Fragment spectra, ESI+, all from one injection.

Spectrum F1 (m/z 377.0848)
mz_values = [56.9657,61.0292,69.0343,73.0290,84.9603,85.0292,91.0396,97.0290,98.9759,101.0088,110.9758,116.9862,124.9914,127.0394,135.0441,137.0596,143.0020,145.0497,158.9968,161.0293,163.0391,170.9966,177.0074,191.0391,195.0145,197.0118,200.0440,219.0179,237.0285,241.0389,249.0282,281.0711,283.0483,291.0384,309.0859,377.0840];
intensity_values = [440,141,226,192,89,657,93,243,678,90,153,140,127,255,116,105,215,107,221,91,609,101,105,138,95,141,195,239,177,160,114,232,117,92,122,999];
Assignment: Fragments with one fitting formula: 145.0497 C6H9O4+, 127.0394 C6H7O3+, 97.0290 C5H5O2+, 91.0396 C3H7O3+, 73.0290 C3H5O2+. No formula scored well. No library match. Energy setting: 27.5.

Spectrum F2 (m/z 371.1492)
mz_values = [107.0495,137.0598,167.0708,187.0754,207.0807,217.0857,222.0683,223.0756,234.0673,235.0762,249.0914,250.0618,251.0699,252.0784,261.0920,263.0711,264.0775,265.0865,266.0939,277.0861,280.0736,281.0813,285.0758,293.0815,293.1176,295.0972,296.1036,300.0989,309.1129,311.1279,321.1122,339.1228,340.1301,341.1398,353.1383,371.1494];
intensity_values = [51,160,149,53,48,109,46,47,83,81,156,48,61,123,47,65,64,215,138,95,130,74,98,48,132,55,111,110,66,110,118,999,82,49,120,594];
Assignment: Ion C21H23O6+, likely [M+H]+ of C21H22O6; structure open. Energy setting: 27.5.
Annotated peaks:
  107.0495: C7H7O+
  137.0598: C8H9O2+
  167.0708: C9H11O3+
  187.0754: C12H11O2+
  207.0807: C15H11O+
  217.0857: C13H13O3+
  223.0756: C15H11O2+
  235.0762: C16H11O2+
  249.0914: C17H13O2+
  251.0699: C16H11O3+
  252.0784: C16H12O3+•
  261.0920: C18H13O2+
  265.0865: C17H13O3+
  266.0939: C17H14O3+•
  277.0861: C18H13O3+ loss of C3H10O3
  280.0736: C17H12O4+•
  281.0813: C17H13O4+ loss of C4H10O2
  285.0758: C16H13O5+ loss of C5H10O
  293.0815: C18H13O4+ loss of C3H10O2
  293.1176: C19H17O3+ loss of C2H6O3
  295.0972: C18H15O4+ loss of C3H8O2
  300.0989: C17H16O5+•
  309.1129: C19H17O4+ loss of C2H6O2
  311.1279: C19H19O4+ loss of C2H4O2
  321.1122: C20H17O4+ loss of CH6O2
  339.1228: C20H19O5+ loss of CH4O
  341.1398: C20H21O5+ loss of CH2O
  353.1383: C21H21O5+ loss of H2O
  371.1494: C21H23O6+ (precursor)

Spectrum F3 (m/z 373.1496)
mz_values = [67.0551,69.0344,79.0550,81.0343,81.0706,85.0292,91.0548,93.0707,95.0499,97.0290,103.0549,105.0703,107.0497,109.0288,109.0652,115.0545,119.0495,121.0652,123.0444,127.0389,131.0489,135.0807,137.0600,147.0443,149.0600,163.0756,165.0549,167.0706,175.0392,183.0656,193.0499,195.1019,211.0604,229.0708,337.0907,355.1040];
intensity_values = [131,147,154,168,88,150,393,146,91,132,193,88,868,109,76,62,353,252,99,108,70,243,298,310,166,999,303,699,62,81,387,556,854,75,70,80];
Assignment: Ion C17H25O9+, likely [M+H]+ of C17H24O9; structure open. Energy setting: 27.5.
Chance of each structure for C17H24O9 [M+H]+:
  Syringin, COc1cc(C=CCO)cc(OC)c1OC1OC(CO)C(O)C(O)C1O, p=0.16
  CC=Cc1cc(OC)c(OC(=O)C(O)C(O)C(O)C(O)CO)c(OC)c1 (in silico), p=0.07
  C=CC(O)c1cc(OC)c(OC2OC(CO)C(O)C(O)C2O)c(OC)c1, p=0.03
  something else, p=0.74
Annotated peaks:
  67.0551: C5H7+
  69.0344: C4H5O+
  79.0550: C6H7+
  81.0343: C5H5O+
  81.0706: C6H9+
  85.0292: C4H5O2+
  91.0548: C7H7+
  93.0707: C7H9+
  95.0499: C6H7O+
  97.0290: C5H5O2+
  103.0549: C8H7+
  105.0703: C8H9+
  107.0497: C7H7O+
  109.0288: C6H5O2+
  109.0652: C7H9O+
  115.0545: C9H7+
  119.0495: C8H7O+
  121.0652: C8H9O+
  123.0444: C7H7O2+
  127.0389: C6H7O3+
  131.0489: C9H7O+
  135.0807: C9H11O+
  137.0600: C8H9O2+
  147.0443: C9H7O2+
  149.0600: C9H9O2+
  163.0756: C10H11O2+
  165.0549: C9H9O3+
  167.0706: C9H11O3+
  175.0392: C10H7O3+
  183.0656: C9H11O4+
  193.0499: C10H9O4+
  195.1019: C11H15O3+
  211.0604: C10H11O5+
  229.0708: C10H13O6+

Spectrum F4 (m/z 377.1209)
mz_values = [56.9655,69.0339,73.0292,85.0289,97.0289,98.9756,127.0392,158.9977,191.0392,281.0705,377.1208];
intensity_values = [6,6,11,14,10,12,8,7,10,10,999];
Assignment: Ion formula probably C17H22NaO8+. Energy setting: 27.5.
Annotated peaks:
  69.0339: C4H5O+
  73.0292: C3H5O2+
  85.0289: C4H5O2+
  97.0289: C5H5O2+
  127.0392: C6H7O3+
  377.1208: C17H22NaO8+ (precursor)

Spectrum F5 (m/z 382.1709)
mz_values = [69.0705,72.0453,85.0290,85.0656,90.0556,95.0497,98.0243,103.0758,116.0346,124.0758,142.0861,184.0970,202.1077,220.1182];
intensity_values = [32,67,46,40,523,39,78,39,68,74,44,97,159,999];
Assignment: [M+H]+ of C15H27NO10; a weak lead is CC(C)(COC1OC(CO)C(O)C(O)C1O)C(O)C(=O)NCCC(=O)O or something close to it. Class: Fatty Acyls. Energy setting: 27.5.
Chance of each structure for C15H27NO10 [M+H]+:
  CC(C)(COC1OC(CO)C(O)C(O)C1O)C(O)C(=O)NCCC(=O)O, p=0.23
  something else, p=0.77
Annotated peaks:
  72.0453: C3H6NO+
  85.0290: C4H5O2+
  85.0656: C5H9O+
  90.0556: C3H8NO2+
  98.0243: C4H4NO2+
  116.0346: C4H6NO3+
  124.0758: C7H10NO+
  142.0861: C7H12NO2+
  184.0970: C9H14NO3+
  202.1077: C9H16NO4+
  220.1182: C9H18NO5+

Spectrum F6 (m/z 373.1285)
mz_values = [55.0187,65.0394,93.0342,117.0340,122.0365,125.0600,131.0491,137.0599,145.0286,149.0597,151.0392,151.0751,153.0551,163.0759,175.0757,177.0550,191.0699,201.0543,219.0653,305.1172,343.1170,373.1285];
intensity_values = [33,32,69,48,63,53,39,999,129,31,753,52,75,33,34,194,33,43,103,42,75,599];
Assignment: Ion C20H21O7+, likely [M+H]+ of C20H20O7; structure open. Energy setting: 27.5.
Annotated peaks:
  93.0342: C6H5O+
  117.0340: C8H5O+
  125.0600: C7H9O2+
  137.0599: C8H9O2+
  145.0286: C9H5O2+
  151.0392: C8H7O3+
  151.0751: C9H11O2+
  153.0551: C8H9O3+
  177.0550: C10H9O3+
  201.0543: C12H9O3+
  219.0653: C12H11O4+
  373.1285: C20H21O7+ (precursor)

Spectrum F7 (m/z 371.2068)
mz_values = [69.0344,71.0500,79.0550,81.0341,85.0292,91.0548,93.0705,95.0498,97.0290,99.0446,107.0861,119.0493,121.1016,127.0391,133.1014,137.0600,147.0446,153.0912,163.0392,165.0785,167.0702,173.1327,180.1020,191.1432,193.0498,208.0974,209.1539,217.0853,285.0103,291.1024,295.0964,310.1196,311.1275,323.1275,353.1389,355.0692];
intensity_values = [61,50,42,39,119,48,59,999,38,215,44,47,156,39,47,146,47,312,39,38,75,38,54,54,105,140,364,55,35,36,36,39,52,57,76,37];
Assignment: Ion C19H31O7+, likely [M+H]+ of C19H30O7; structure open. Energy setting: 27.5.
Annotated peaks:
  69.0344: C4H5O+
  71.0500: C4H7O+
  79.0550: C6H7+
  85.0292: C4H5O2+
  91.0548: C7H7+
  93.0705: C7H9+
  95.0498: C6H7O+
  99.0446: C5H7O2+
  107.0861: C8H11+
  119.0493: C8H7O+
  121.1016: C9H13+
  133.1014: C10H13+
  137.0600: C8H9O2+
  147.0446: C9H7O2+
  153.0912: C9H13O2+
  167.0702: C9H11O3+
  191.1432: C13H19O+
  193.0498: C10H9O4+
  209.1539: C13H21O2+

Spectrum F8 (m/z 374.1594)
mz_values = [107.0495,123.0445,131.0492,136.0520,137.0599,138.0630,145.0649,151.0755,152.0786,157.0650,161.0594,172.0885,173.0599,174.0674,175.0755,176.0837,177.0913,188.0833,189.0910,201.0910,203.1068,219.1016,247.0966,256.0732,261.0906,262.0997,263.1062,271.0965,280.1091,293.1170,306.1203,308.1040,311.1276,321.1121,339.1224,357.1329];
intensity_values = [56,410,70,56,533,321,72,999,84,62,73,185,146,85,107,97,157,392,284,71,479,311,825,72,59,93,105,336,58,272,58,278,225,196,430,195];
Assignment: Ion formula probably C20H24NO6+. Energy setting: 27.5.
Annotated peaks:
  107.0495: C7H7O+
  123.0445: C7H7O2+
  131.0492: C9H7O+
  137.0599: C8H9O2+
  145.0649: C10H9O+
  151.0755: C9H11O2+
  157.0650: C11H9O+
  161.0594: C10H9O2+
  172.0885: C12H12O+•
  173.0599: C11H9O2+
  175.0755: C11H11O2+
  177.0913: C11H13O2+
  188.0833: C12H12O2+•
  189.0910: C12H13O2+
  201.0910: C13H13O2+
  203.1068: C13H15O2+
  219.1016: C13H15O3+
  247.0966: C14H15O4+
  271.0965: C16H15O4+
  293.1170: C19H17O3+ loss of CH7NO3
  308.1040: C19H16O4+•
  311.1276: C19H19O4+ loss of CH5NO2
  321.1121: C20H17O4+ loss of 2 H2O + NH3
  339.1224: C20H19O5+ loss of H2O + NH3

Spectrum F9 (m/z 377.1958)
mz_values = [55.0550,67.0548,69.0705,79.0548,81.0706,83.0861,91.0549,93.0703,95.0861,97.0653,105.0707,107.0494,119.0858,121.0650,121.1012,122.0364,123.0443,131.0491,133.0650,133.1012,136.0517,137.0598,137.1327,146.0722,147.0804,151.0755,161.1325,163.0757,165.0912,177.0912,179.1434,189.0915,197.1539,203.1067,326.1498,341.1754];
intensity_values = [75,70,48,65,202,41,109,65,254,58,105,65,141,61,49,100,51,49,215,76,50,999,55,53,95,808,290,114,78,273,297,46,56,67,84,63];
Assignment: Ion C21H29O6+, likely [M+H]+ of C21H28O6; structure open. Energy setting: 27.5.
Annotated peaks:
  55.0550: C4H7+
  67.0548: C5H7+
  69.0705: C5H9+
  79.0548: C6H7+
  81.0706: C6H9+
  83.0861: C6H11+
  91.0549: C7H7+
  93.0703: C7H9+
  95.0861: C7H11+
  97.0653: C6H9O+
  105.0707: C8H9+
  107.0494: C7H7O+
  119.0858: C9H11+
  121.0650: C8H9O+
  121.1012: C9H13+
  122.0364: C7H6O2+•
  123.0443: C7H7O2+
  131.0491: C9H7O+
  133.0650: C9H9O+
  133.1012: C10H13+
  137.0598: C8H9O2+
  137.1327: C10H17+
  147.0804: C10H11O+
  151.0755: C9H11O2+
  161.1325: C12H17+
  163.0757: C10H11O2+
  165.0912: C10H13O2+
  177.0912: C11H13O2+
  179.1434: C12H19O+
  189.0915: C12H13O2+
  197.1539: C12H21O2+
  203.1067: C13H15O2+
  341.1754: C21H25O4+ loss of 2 H2O

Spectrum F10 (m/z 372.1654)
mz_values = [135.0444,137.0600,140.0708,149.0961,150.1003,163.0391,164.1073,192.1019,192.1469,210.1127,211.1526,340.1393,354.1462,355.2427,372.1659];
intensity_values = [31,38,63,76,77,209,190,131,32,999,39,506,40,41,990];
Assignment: Ion C17H26NO8+, likely [M+H]+ of C17H25NO8; structure open. Energy setting: 27.5.
Annotated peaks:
  140.0708: C7H10NO2+
  149.0961: C10H13O+
  163.0391: C9H7O3+
  164.1073: C10H14NO+
  192.1019: C11H14NO2+
  210.1127: C11H16NO3+
  340.1393: C16H22NO7+ loss of CH4O
  372.1659: C17H26NO8+ (precursor)

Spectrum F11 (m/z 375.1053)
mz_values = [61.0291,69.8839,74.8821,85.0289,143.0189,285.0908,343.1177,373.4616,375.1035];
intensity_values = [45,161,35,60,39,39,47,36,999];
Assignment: Fragments with one fitting formula: 85.0289 C4H5O2+, 61.0291 C2H5O2+. No formula scored well. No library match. Energy setting: 27.5.

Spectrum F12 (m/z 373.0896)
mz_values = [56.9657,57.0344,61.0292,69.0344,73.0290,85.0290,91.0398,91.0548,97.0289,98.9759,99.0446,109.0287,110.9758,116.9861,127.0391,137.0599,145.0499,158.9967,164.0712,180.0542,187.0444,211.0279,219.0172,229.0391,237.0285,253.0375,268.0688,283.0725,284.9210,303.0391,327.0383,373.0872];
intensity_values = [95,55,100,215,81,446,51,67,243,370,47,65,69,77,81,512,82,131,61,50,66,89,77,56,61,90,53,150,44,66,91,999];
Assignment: Fragments with one fitting formula: 145.0499 C6H9O4+, 127.0391 C6H7O3+, 109.0287 C6H5O2+, 99.0446 C5H7O2+, 97.0289 C5H5O2+, 91.0548 C7H7+, 85.0290 C4H5O2+, 73.0290 C3H5O2+. No formula scored well. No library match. Energy setting: 27.5.

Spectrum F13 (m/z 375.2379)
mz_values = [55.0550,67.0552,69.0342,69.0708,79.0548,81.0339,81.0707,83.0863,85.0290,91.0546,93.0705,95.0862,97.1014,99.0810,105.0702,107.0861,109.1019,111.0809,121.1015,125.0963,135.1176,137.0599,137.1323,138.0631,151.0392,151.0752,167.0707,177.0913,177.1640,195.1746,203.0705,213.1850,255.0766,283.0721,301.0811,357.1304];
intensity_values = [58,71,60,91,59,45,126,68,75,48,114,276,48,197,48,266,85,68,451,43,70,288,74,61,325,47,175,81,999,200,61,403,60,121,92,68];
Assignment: [M+H]+ of C19H34O7; a weak lead is Tsangane L 3-glucoside, CC1=C(CCC(C)O)C(C)(C)CC(OC2OC(CO)C(O)C(O)C2O)C1 or something close to it. Class: Prenol lipids. Energy setting: 27.5.
Chance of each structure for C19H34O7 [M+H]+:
  Tsangane L 3-glucoside, CC1=C(CCC(C)O)C(C)(C)CC(OC2OC(CO)C(O)C(O)C2O)C1, p=0.31
  CC1=C(CCC(C)OC2OC(CO)C(O)C(O)C2O)C(C)(C)CC(O)C1, p=0.12
  something else, p=0.57
Annotated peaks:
  55.0550: C4H7+
  67.0552: C5H7+
  69.0342: C4H5O+
  69.0708: C5H9+
  79.0548: C6H7+
  81.0339: C5H5O+
  81.0707: C6H9+
  83.0863: C6H11+
  85.0290: C4H5O2+
  91.0546: C7H7+
  93.0705: C7H9+
  95.0862: C7H11+
  97.1014: C7H13+
  99.0810: C6H11O+
  105.0702: C8H9+
  107.0861: C8H11+
  109.1019: C8H13+
  111.0809: C7H11O+
  121.1015: C9H13+
  125.0963: C8H13O+
  135.1176: C10H15+
  137.0599: C8H9O2+
  137.1323: C10H17+
  151.0392: C8H7O3+
  151.0752: C9H11O2+
  167.0707: C9H11O3+
  177.0913: C11H13O2+
  177.1640: C13H21+
  195.1746: C13H23O+
  203.0705: C12H11O3+
  213.1850: C13H25O2+

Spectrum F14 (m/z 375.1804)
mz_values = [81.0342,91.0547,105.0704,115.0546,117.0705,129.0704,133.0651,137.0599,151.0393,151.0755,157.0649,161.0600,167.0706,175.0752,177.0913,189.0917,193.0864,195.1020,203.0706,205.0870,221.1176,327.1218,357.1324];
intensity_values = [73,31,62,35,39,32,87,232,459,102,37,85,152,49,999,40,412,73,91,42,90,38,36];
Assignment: Ion C21H27O6+, likely [M+H]+ of C21H26O6; structure open. Energy setting: 27.5.
Annotated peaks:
  81.0342: C5H5O+
  105.0704: C8H9+
  133.0651: C9H9O+
  137.0599: C8H9O2+
  151.0393: C8H7O3+
  151.0755: C9H11O2+
  161.0600: C10H9O2+
  167.0706: C9H11O3+
  175.0752: C11H11O2+
  177.0913: C11H13O2+
  189.0917: C12H13O2+
  193.0864: C11H13O3+
  195.1020: C11H15O3+
  203.0706: C12H11O3+
  205.0870: C12H13O3+
  221.1176: C13H17O3+

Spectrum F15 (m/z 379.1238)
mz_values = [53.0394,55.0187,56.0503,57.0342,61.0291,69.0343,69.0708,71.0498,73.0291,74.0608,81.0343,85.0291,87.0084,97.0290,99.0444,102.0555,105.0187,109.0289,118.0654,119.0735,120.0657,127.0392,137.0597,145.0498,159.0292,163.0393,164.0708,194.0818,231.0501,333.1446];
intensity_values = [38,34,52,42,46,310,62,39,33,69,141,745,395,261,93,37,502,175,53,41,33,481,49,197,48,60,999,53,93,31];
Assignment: Ion C15H23O11+, likely [M+H]+ of C15H22O11; structure open. Energy setting: 27.5.
Annotated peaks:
  57.0342: C3H5O+
  61.0291: C2H5O2+
  69.0343: C4H5O+
  69.0708: C5H9+
  81.0343: C5H5O+
  85.0291: C4H5O2+
  87.0084: C3H3O3+
  97.0290: C5H5O2+
  99.0444: C5H7O2+
  105.0187: C3H5O4+
  109.0289: C6H5O2+
  127.0392: C6H7O3+
  137.0597: C8H9O2+
  145.0498: C6H9O4+
  159.0292: C6H7O5+
  163.0393: C9H7O3+
  231.0501: C9H11O7+

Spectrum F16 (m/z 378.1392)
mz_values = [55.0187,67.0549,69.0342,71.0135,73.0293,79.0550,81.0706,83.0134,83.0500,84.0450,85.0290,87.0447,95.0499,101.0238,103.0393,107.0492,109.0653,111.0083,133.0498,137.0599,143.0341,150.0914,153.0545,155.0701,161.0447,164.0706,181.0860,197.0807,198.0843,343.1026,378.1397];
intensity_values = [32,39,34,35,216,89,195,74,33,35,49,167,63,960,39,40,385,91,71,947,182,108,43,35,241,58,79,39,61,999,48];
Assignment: Ion formula probably C15H24NO10+. Energy setting: 27.5.
Annotated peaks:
  73.0293: C3H5O2+
  79.0550: C6H7+
  81.0706: C6H9+
  83.0134: C4H3O2+
  85.0290: C4H5O2+
  87.0447: C4H7O2+
  95.0499: C6H7O+
  101.0238: C4H5O3+
  107.0492: C7H7O+
  109.0653: C7H9O+
  111.0083: C5H3O3+
  133.0498: C5H9O4+
  137.0599: C8H9O2+
  143.0341: C6H7O4+
  150.0914: C9H12NO+
  153.0545: C8H9O3+
  161.0447: C6H9O5+
  164.0706: C9H10NO2+
  181.0860: C10H13O3+
  343.1026: C15H19O9+ loss of H2O + NH3
  378.1397: C15H24NO10+ (precursor)

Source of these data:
Species named by the depositors: Forsythia viridissima
Mass spectrometer: Q Exactive
Dataset: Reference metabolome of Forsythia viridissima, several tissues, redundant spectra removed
